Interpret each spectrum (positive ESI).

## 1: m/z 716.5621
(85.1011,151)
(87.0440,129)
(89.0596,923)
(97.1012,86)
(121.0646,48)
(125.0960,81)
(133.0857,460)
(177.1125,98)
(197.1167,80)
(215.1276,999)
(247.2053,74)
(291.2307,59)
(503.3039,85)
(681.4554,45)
Fragments with one fitting formula: 133.0857 C6H13O3+, 125.0960 C8H13O+, 97.1012 C7H13+, 89.0596 C4H9O2+, 87.0440 C4H7O2+, 85.1011 C6H13+. Retention 7.1 min.

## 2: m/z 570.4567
(85.1012,171) C6H13+
(87.0440,53) C4H7O2+
(89.0596,999) C4H9O2+
(97.1011,31)
(117.0908,44) C6H13O2+
(133.0857,421) C6H13O3+
(177.1118,120) C8H17O4+
(271.2625,46) C17H35O2+
(371.2268,46) C16H35O9+
(553.4301,79) C29H61O9+
Likely formula C29H60O9 ([M+NH4]+, ion C29H64NO9+). Retention 6.9 min.
Ranked candidates for C29H60O9 [M+NH4]+: CCCCCCCCCCCCCOCCOCCOCCOCCOCCOCCOCCOCCO 0.24; CCCCCCCCCCCCOCCOCCOCCOCCOCCOCCOCCOCCOC 0.04; CC(C)CCCCCCCCCCOCCOCCOCCOCCOCCOCCOCCOCCO 0.03; none of these 0.69

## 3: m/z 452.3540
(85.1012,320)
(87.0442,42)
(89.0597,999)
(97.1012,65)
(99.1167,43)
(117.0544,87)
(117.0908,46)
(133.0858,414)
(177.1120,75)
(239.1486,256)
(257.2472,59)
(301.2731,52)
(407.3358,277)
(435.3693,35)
Fragments with one fitting formula: 133.0858 C6H13O3+, 117.0544 C5H9O3+, 97.1012 C7H13+, 89.0597 C4H9O2+, 85.1012 C6H13+. Retention 7.2 min.

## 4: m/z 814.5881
(83.0854,34)
(85.1011,81) C6H13+
(89.0596,176) C4H9O2+
(97.1011,89) C7H13+
(99.0439,44) C5H7O2+
(125.0961,85) C8H13O+
(133.0861,47) C6H13O3+
(197.1168,59) C11H17O3+
(199.1324,49) C11H19O3+
(215.1275,999) C11H19O4+
(259.1540,109) C13H23O5+
(303.1796,65) C15H27O6+
(814.5912,38) C41H84NO14+ precursor
Ion formula probably C41H84NO14+. Retention 7.2 min.
Ranked candidates for C41H80O14 [M+NH4]+: CCCCCCCCCCCCOCCOCCOCCOCCOCCOCCOCCOCCOCCOCCOC(=O)CCCCCCCC(=O)O (in silico) 0.19; none of these 0.81

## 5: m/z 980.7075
(85.1012,181) C6H13+
(87.0440,214) C4H7O2+
(89.0597,999) C4H9O2+
(97.1011,46) C7H13+
(117.0908,101) C6H13O2+
(131.0703,50) C6H11O3+
(133.0858,489) C6H13O3+
(177.1119,161) C8H17O4+
(285.2776,47) C18H37O2+
(980.7134,41) C48H102NO18+ precursor
Tentatively CCCCCCCCCCCCCCOCCOCCOCCOCCOCCOCCOCCOCCOCCOCCOCCOCCOCCOCCOCCOCCOCCO or a related isomer (C48H98O18, [M+NH4]+). Retention 7.0 min.
Ranked candidates for C48H98O18 [M+NH4]+: CCCCCCCCCCCCCCOCCOCCOCCOCCOCCOCCOCCOCCOCCOCCOCCOCCOCCOCCOCCOCCOCCO 0.30; none of these 0.70

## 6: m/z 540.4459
(83.0854,41) C6H11+
(85.1012,169) C6H13+
(87.0441,36)
(89.0596,999)
(97.1010,50) C7H13+
(117.0907,44) C6H13O2+
(133.0856,414)
(177.1119,124)
(285.2782,47) C18H37O2+
(327.2007,54) C14H31O8+
(523.4193,127) C28H59O8+
Tentatively CCCCCCCCCCCCCCOCCOCCOCCOCCOCCOCCOCCO or a related isomer (C28H58O8, [M+NH4]+). Retention 7.3 min.
Ranked candidates for C28H58O8 [M+NH4]+: CCCCCCCCCCCCCCOCCOCCOCCOCCOCCOCCOCCO 0.52; none of these 0.48

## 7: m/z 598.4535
(85.1012,192) C6H13+
(87.0441,210) C4H7O2+
(89.0597,533) C4H9O2+
(97.1012,53) C7H13+
(103.0388,999) C4H7O3+
(103.0753,127) C5H11O2+
(117.0908,43) C6H13O2+
(131.0703,62) C6H11O3+
(133.0857,176) C6H13O3+
(147.0652,81) C6H11O4+
(177.1121,48) C8H17O4+
(285.2783,50) C18H37O2+
(581.4255,50) C30H61O10+
(598.4537,51) C30H64NO10+ precursor
[M+NH4]+ of C30H60O10; probably CCCCCCCCCCCCCCOCCOCCOCCOCCOCCOCCOCCOCC(=O)O or a near isomer. Likely class: Carboxylic acids and derivatives. Retention 7.2 min.
Ranked candidates for C30H60O10 [M+NH4]+: CCCCCCCCCCCCCCOCCOCCOCCOCCOCCOCCOCCOCC(=O)O 0.72; none of these 0.28

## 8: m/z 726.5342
(85.1011,61) C6H13+
(89.0596,128) C4H9O2+
(97.1011,63) C7H13+
(125.0957,60) C8H13O+
(133.0856,35)
(197.1167,60) C11H17O3+
(199.1327,65) C11H19O3+
(215.1275,999) C11H19O4+
(259.1536,128) C13H23O5+
(303.1802,60) C15H27O6+
(347.2063,36)
(726.5364,44) C37H76NO12+ precursor
Ion formula probably C37H76NO12+. Another ion of the same compound would help confirm this. Retention 7.3 min.

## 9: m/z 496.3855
(85.1013,265) C6H13+
(89.0597,999) C4H9O2+
(97.1016,30)
(117.0545,99) C5H9O3+
(117.0901,40) C6H13O2+
(133.0858,276) C6H13O3+
(177.1118,94) C8H17O4+
(203.8213,30)
(257.2462,95) C16H33O2+
(283.1741,155) C12H27O7+
(479.3919,41)
Likely formula C25H50O8 ([M+NH4]+, ion C25H54NO8+). Retention 7.1 min.
Ranked candidates for C25H50O8 [M+NH4]+: CCCCCCCCCCCCOCCOCCOCCOCCOCCOCCOC=O (in silico) 0.16; none of these 0.84

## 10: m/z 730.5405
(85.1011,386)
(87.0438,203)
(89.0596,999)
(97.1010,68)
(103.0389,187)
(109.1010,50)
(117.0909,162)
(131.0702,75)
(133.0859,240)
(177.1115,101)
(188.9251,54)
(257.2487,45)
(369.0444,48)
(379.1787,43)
Fragments with one fitting formula: 133.0859 C6H13O3+, 131.0702 C6H11O3+, 117.0909 C6H13O2+, 103.0389 C4H7O3+, 97.1010 C7H13+, 89.0596 C4H9O2+, 87.0438 C4H7O2+, 85.1011 C6H13+. Retention 7.2 min.

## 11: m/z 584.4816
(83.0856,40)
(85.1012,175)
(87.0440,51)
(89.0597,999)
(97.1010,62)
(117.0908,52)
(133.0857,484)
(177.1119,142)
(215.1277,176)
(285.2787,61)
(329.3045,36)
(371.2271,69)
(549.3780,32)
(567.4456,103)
Fragments with one fitting formula: 133.0857 C6H13O3+, 117.0908 C6H13O2+, 97.1010 C7H13+, 89.0597 C4H9O2+, 87.0440 C4H7O2+, 85.1012 C6H13+. Retention 7.2 min.

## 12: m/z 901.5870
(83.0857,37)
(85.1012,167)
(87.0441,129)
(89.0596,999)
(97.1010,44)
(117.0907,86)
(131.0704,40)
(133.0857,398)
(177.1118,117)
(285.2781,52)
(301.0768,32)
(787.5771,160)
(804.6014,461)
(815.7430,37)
Fragments with one fitting formula: 133.0857 C6H13O3+, 117.0907 C6H13O2+, 89.0596 C4H9O2+, 87.0441 C4H7O2+, 85.1012 C6H13+. Retention 6.9 min.

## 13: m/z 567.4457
(83.0855,31)
(85.1011,180) C6H13+
(87.0439,51) C4H7O2+
(89.0596,999) C4H9O2+
(97.1010,42) C7H13+
(117.0907,45) C6H13O2+
(133.0856,340) C6H13O3+
(177.1116,75) C8H17O4+
Likely formula C30H62O9 ([M+H]+, ion C30H63O9+). Retention 7.2 min.
Ranked candidates for C30H62O9 [M+H]+: CCCCCCCCCCCCCCOCCOCCOCCOCCOCCOCCOCCOCCO 0.24; CCCCCCCCCCCCOCCOCCOCCOCCOCCOCCOCCOCCOCC 0.17; CCCCCCCCCCCCOCC(C)OCC(C)OCCOCCOCCOCCOCCOCCO 0.06; none of these 0.53

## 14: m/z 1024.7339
(85.1012,170) C6H13+
(87.0440,206) C4H7O2+
(89.0596,999) C4H9O2+
(97.1011,40)
(117.0908,107) C6H13O2+
(131.0700,37)
(133.0857,378) C6H13O3+
(177.1120,102) C8H17O4+
Tentatively CCCCCCCCCCCCCCOCCOCCOCCOCCOCCOCCOCCOCCOCCOCCOCCOCCOCCOCCOCCOCCOCCOCCO or a related isomer (C50H102O19, [M+NH4]+). Retention 7.0 min.
Ranked candidates for C50H102O19 [M+NH4]+: CCCCCCCCCCCCCCOCCOCCOCCOCCOCCOCCOCCOCCOCCOCCOCCOCCOCCOCCOCCOCCOCCOCCO 0.33; none of these 0.67

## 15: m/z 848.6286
(83.0856,40) C6H11+
(85.1012,172) C6H13+
(87.0440,150) C4H7O2+
(89.0596,999) C4H9O2+
(97.1011,48) C7H13+
(117.0908,95) C6H13O2+
(131.0701,30)
(133.0857,424) C6H13O3+
(177.1119,135) C8H17O4+
(285.2782,37)
(848.6282,41) C42H90NO15+ precursor
Likely formula C42H86O15 ([M+NH4]+, ion C42H90NO15+). Retention 7.0 min.
Ranked candidates for C42H86O15 [M+NH4]+: CCCCCCCCCCCCCCOCCOCCOCCOCCOCCOCCOCCOCCOCCOCCOCCOCCOCCOCCO 0.47; none of these 0.53

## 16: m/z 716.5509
(83.0855,35)
(85.1012,174) C6H13+
(87.0440,98) C4H7O2+
(89.0597,999) C4H9O2+
(97.1012,44) C7H13+
(117.0908,65) C6H13O2+
(133.0858,430) C6H13O3+
(177.1120,120) C8H17O4+
(285.2783,47) C18H37O2+
(699.5251,44) C36H75O12+
(716.5509,44) C36H78NO12+ precursor
Tentatively CCCCCCCCCCCCCCOCCOCCOCCOCCOCCOCCOCCOCCOCCOCCOCCO or a related isomer (C36H74O12, [M+NH4]+). Retention 7.1 min.
Ranked candidates for C36H74O12 [M+NH4]+: CCCCCCCCCCCCCCOCCOCCOCCOCCOCCOCCOCCOCCOCCOCCOCCO 0.69; none of these 0.31

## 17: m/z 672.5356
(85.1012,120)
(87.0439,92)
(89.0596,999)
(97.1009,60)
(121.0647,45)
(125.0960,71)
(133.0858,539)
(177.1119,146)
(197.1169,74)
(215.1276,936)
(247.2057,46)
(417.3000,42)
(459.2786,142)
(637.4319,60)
Fragments with one fitting formula: 133.0858 C6H13O3+, 125.0960 C8H13O+, 97.1009 C7H13+, 89.0596 C4H9O2+, 87.0439 C4H7O2+, 85.1012 C6H13+. Retention 7.1 min.

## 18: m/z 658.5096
(85.1011,180) C6H13+
(87.0440,80) C4H7O2+
(89.0596,999) C4H9O2+
(97.1010,32)
(117.0908,61) C6H13O2+
(133.0857,391) C6H13O3+
(177.1118,114) C8H17O4+
(271.2626,37)
(641.4828,44) C33H69O11+
Tentatively C13-Alcohol-10-ethoxylate, CCCCCCCCCCCCCOCCOCCOCCOCCOCCOCCOCCOCCOCCOCCO or a related isomer (C33H68O11, [M+NH4]+). Retention 6.8 min.
Ranked candidates for C33H68O11 [M+NH4]+: C13-Alcohol-10-ethoxylate, CCCCCCCCCCCCCOCCOCCOCCOCCOCCOCCOCCOCCOCCOCCO 0.41; CC(C)CCCCCCCCCCOCCOCCOCCOCCOCCOCCOCCOCCOCCOCCO 0.05; none of these 0.54

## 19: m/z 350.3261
(85.1012,187) C6H13+
(89.0596,999)
(107.0702,46) C4H11O3+
(133.0858,216)
(151.0962,499) C6H15O4+
(333.2991,145) C19H41O4+
Tentatively 2-[2-(2-tridecoxyethoxy)ethoxy]ethanol, CCCCCCCCCCCCCOCCOCCOCCO or a related isomer (C19H40O4, [M+NH4]+). Retention 7.0 min.
Ranked candidates for C19H40O4 [M+NH4]+: 2-[2-(2-tridecoxyethoxy)ethoxy]ethanol, CCCCCCCCCCCCCOCCOCCOCCO 0.55; 2-[2-[2-(11-methyldodecoxy)ethoxy]ethoxy]ethanol, CC(C)CCCCCCCCCCOCCOCCOCCO 0.07; none of these 0.38

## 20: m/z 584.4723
(83.0855,35)
(85.1012,181) C6H13+
(87.0440,50) C4H7O2+
(89.0596,999) C4H9O2+
(97.1011,52) C7H13+
(111.1166,31)
(117.0908,55) C6H13O2+
(133.0857,478) C6H13O3+
(177.1119,155) C8H17O4+
(285.2784,69) C18H37O2+
(329.3041,32)
(371.2269,46) C16H35O9+
(567.4457,103) C30H63O9+
Tentatively CCCCCCCCCCCCCCOCCOCCOCCOCCOCCOCCOCCOCCO or a related isomer (C30H62O9, [M+NH4]+). Retention 7.2 min.
Ranked candidates for C30H62O9 [M+NH4]+: CCCCCCCCCCCCCCOCCOCCOCCOCCOCCOCCOCCOCCO 0.65; none of these 0.35

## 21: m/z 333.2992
(85.1011,174) C6H13+
(89.0596,999)
(107.0700,47) C4H11O3+
(133.0858,141)
(151.0962,223) C6H15O4+
Tentatively 2-[2-(2-tridecoxyethoxy)ethoxy]ethanol, CCCCCCCCCCCCCOCCOCCOCCO or a related isomer (C19H40O4, [M+H]+). Likely class: Organooxygen compounds. Retention 7.0 min.
Ranked candidates for C19H40O4 [M+H]+: 2-[2-(2-tridecoxyethoxy)ethoxy]ethanol, CCCCCCCCCCCCCOCCOCCOCCO 0.62; 2-[2-[2-(11-methyldodecoxy)ethoxy]ethoxy]ethanol, CC(C)CCCCCCCCCCOCCOCCOCCO 0.04; none of these 0.34

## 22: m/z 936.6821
(83.0856,35)
(85.1012,172) C6H13+
(87.0440,177) C4H7O2+
(89.0597,999) C4H9O2+
(97.1012,40)
(117.0909,96) C6H13O2+
(131.0701,36)
(133.0857,402) C6H13O3+
(177.1119,124) C8H17O4+
Tentatively CCCCCCCCCCCCCCOCCOCCOCCOCCOCCOCCOCCOCCOCCOCCOCCOCCOCCOCCOCCOCCO or a related isomer (C46H94O17, [M+NH4]+). Retention 7.0 min.
Ranked candidates for C46H94O17 [M+NH4]+: CCCCCCCCCCCCCCOCCOCCOCCOCCOCCOCCOCCOCCOCCOCCOCCOCCOCCOCCOCCOCCO 0.41; none of these 0.59

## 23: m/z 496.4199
(85.1011,174) C6H13+
(89.0596,999)
(97.1011,37)
(133.0856,417)
(177.1118,116)
(283.1744,90) C12H27O7+
(285.2777,49)
(479.3932,158) C26H55O7+
Tentatively 3,6,9,12,15,18-Hexaoxadotriacontan-1-ol, CCCCCCCCCCCCCCOCCOCCOCCOCCOCCOCCO or a related isomer (C26H54O7, [M+NH4]+). Retention 7.3 min.
Ranked candidates for C26H54O7 [M+NH4]+: 3,6,9,12,15,18-Hexaoxadotriacontan-1-ol, CCCCCCCCCCCCCCOCCOCCOCCOCCOCCOCCO 0.59; none of these 0.41

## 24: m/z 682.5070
(85.1011,56) C6H13+
(89.0596,106) C4H9O2+
(97.1010,72) C7H13+
(99.0439,34)
(125.0958,73) C8H13O+
(197.1167,60) C11H17O3+
(199.1324,71) C11H19O3+
(215.1275,999) C11H19O4+
(259.1536,107) C13H23O5+
(303.1797,57) C15H27O6+
(347.2057,34)
(479.2840,41)
(682.5107,33) C35H72NO11+ precursor
Likely formula C35H68O11 ([M+NH4]+, ion C35H72NO11+). Retention 7.3 min.

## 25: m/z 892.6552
(83.0855,34)
(85.1012,154) C6H13+
(87.0441,161) C4H7O2+
(89.0597,999) C4H9O2+
(97.1011,47) C7H13+
(117.0908,90) C6H13O2+
(131.0700,33)
(133.0858,396) C6H13O3+
(177.1119,108) C8H17O4+
Tentatively CCCCCCCCCCCCCCOCCOCCOCCOCCOCCOCCOCCOCCOCCOCCOCCOCCOCCOCCOCCO or a related isomer (C44H90O16, [M+NH4]+). Retention 7.0 min.
Ranked candidates for C44H90O16 [M+NH4]+: CCCCCCCCCCCCCCOCCOCCOCCOCCOCCOCCOCCOCCOCCOCCOCCOCCOCCOCCOCCO 0.33; none of these 0.67

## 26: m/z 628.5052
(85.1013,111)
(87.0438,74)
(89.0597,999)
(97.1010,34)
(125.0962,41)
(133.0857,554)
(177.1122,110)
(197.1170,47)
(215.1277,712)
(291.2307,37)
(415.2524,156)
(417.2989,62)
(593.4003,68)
Fragments with one fitting formula: 133.0857 C6H13O3+, 89.0597 C4H9O2+, 87.0438 C4H7O2+, 85.1013 C6H13+. Retention 7.1 min.

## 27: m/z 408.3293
(85.1012,182) C6H13+
(89.0596,999)
(107.0700,46) C4H11O3+
(117.0544,35)
(133.0856,423)
(151.0962,60) C6H15O4+
(177.1118,84)
(195.1223,387) C8H19O5+
(257.2470,32)
(363.3100,344) C20H43O5+
Tentatively 2-[2-[2-(2-dodecoxyethoxy)ethoxy]ethoxy]ethyl formate, CCCCCCCCCCCCOCCOCCOCCOCCOC=O or a related isomer (C21H42O6, [M+NH4]+). Retention 7.2 min.
Ranked candidates for C21H42O6 [M+NH4]+: 2-[2-[2-(2-dodecoxyethoxy)ethoxy]ethoxy]ethyl formate, CCCCCCCCCCCCOCCOCCOCCOCCOC=O 0.56; none of these 0.44

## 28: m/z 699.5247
(83.0856,32)
(85.1012,180) C6H13+
(87.0441,101) C4H7O2+
(89.0597,999) C4H9O2+
(97.1011,47) C7H13+
(117.0909,64) C6H13O2+
(133.0858,341) C6H13O3+
(177.1122,91) C8H17O4+
Tentatively CCCCCCCCCCCCCCOCCOCCOCCOCCOCCOCCOCCOCCOCCOCCOCCO or a related isomer (C36H74O12, [M+H]+). Retention 7.2 min.
Ranked candidates for C36H74O12 [M+H]+: CCCCCCCCCCCCCCOCCOCCOCCOCCOCCOCCOCCOCCOCCOCCOCCO 0.58; none of these 0.42

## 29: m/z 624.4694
(83.0855,90) C6H11+
(85.1012,45) C6H13+
(89.0597,109) C4H9O2+
(95.0854,39)
(99.0440,60) C5H7O2+
(111.0802,58) C7H11O+
(157.0856,51) C8H13O3+
(183.1012,95) C10H15O3+
(185.1169,87) C10H17O3+
(201.1117,999) C10H17O4+
(245.1376,128) C12H21O5+
(289.1649,71) C14H25O6+
(333.1915,40) C16H29O7+
(421.2442,85)
Ion formula probably C32H66NO10+. A better scan would help confirm this. Retention 7.2 min.
Ranked candidates for C32H62O10 [M+NH4]+: CCCCCCC=CCCCCCCCC(=O)OCCOCCOCCOCCOCCOCCOCCOCCO (in silico) 0.11; none of these 0.89

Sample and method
Organism listed for the study: Homo sapiens
Instrument: Q Exactive
Material: surface swab
Setting: house
Extract: ethanol
Title: Homechem LCMS data
